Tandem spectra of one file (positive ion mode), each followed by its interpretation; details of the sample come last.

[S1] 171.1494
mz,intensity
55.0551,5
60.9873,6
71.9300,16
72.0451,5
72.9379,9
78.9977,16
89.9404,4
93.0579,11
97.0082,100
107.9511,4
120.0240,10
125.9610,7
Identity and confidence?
Best ion formula, uncertain: C9H19N2O+. The call may need more than this one scan. Much of the strong signal is not assigned to this ion. It comes off at 8.0 min.

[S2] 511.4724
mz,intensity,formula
53.0027,21,C3HO+
55.0550,36,C4H7+
57.0707,100,C4H9+
58.0737,4,
59.0498,7,C3H7O+
71.0863,44,C5H11+
83.0493,18,C5H7O+
85.1013,21,C6H13+
101.0600,21,C5H9O2+
111.0441,7,C6H7O2+
129.0553,8,C6H9O3+
134.1689,4,
142.1234,7,
244.8482,4,
319.8891,4,
Which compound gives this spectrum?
Best ion formula, uncertain: C32H63O4+. Likely class: Fatty Acyls. (p = 0.75). It comes off at 7.9 min.

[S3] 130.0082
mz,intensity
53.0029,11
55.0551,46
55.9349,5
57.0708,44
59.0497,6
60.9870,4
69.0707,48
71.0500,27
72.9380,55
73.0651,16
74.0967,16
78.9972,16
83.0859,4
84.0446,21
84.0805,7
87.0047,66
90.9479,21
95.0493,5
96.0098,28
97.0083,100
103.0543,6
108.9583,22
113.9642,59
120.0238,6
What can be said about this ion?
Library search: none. No formula scored well. It comes off at 7.9 min.

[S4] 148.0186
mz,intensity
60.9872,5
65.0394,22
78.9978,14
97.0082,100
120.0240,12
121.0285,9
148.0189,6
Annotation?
Composition C11H2N+; not identified further. Possibly formed in the source. It comes off at 7.9 min.

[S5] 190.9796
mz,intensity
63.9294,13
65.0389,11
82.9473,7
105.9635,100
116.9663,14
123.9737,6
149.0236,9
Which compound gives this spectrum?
Likely calcium adduct ion: CaC3H7N2O3S+. (p = 0.53). It comes off at 7.9 min.

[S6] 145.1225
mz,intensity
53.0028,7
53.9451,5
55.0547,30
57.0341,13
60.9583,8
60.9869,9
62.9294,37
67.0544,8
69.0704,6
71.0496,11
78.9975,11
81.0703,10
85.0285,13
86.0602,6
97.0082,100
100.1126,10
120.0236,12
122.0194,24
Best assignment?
C8H17O2+; most likely C8H16O2 as [M+H]+. No structure assigned. Much of the strong signal is not assigned to this ion. It comes off at 7.9 min.

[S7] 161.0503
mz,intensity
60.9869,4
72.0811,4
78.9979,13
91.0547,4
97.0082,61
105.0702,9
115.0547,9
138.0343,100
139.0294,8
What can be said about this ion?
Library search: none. No formula scored well. It comes off at 7.9 min.

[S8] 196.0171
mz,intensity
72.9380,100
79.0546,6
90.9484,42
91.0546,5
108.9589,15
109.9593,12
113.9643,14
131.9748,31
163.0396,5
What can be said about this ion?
Likely inorganic or metal-containing ion. (p = 0.80). It comes off at 7.9 min.

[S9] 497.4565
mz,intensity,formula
53.0028,10,C3HO+
55.0552,51,C4H7+
57.0708,100,C4H9+
59.0498,5,C3H7O+
71.0864,57,C5H11+
83.0494,21,C5H7O+
85.1016,23,C6H13+
101.0605,37,C5H9O2+
111.0445,5,C6H7O2+
129.0552,11,C6H9O3+
349.6713,5,
382.3951,5,
388.3684,4,
What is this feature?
Best ion formula, uncertain: C31H61O4+. Likely class: Fatty Acyls. (p = 0.81). It comes off at 8.0 min.

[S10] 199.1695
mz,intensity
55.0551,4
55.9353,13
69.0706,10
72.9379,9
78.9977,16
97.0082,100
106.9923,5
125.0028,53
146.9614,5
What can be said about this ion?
Best ion formula, uncertain: C12H23O2+. This ion alone may not settle the call. Much of the strong signal is not assigned to this ion. It comes off at 7.9 min.

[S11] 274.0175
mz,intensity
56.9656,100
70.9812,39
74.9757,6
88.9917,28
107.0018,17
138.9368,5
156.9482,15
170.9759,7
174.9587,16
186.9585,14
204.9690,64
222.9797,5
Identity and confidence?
Likely inorganic or metal-containing ion. (p = 0.80). It comes off at 7.9 min.

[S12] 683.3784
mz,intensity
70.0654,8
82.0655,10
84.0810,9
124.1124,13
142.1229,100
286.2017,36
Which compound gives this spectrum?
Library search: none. No formula scored well. Fragments with one fitting formula: 142.1229 C8H16NO+, 124.1124 C8H14N+, 84.0810 C5H10N+, 82.0655 C5H8N+, 70.0654 C4H8N+. It comes off at 7.9 min.

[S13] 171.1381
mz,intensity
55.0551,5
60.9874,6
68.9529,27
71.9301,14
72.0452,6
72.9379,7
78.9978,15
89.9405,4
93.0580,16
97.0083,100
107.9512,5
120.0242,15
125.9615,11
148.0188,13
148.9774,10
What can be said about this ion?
C10H19O2+; most likely C10H18O2 as [M+H]+. No structure assigned. Much of the strong signal is not assigned to this ion. It comes off at 7.9 min.

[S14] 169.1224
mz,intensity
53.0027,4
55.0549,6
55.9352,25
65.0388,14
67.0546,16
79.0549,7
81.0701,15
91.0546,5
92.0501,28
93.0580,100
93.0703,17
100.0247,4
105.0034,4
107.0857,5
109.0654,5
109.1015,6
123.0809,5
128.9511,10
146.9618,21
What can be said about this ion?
C10H17O2+; most likely C10H16O2 as [M+H]+. No structure assigned. Much of the strong signal is not assigned to this ion. It comes off at 7.9 min.

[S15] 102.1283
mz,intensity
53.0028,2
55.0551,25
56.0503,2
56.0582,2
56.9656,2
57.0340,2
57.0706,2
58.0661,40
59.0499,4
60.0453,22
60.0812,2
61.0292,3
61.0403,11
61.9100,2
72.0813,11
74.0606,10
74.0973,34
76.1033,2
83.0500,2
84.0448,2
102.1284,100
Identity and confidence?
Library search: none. No formula scored well. Mass differences fit C2H4 to 74.0973. Fragments with one fitting formula: 72.0813 C4H10N+, 60.0812 C3H10N+. It comes off at 7.9 min.

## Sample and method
MS platform: Thermo-Fisher Q-Orbitrap MS/MS
Preparation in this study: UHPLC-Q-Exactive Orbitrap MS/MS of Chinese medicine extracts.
Title: B metadata-massive datasets upload-2021-11-1
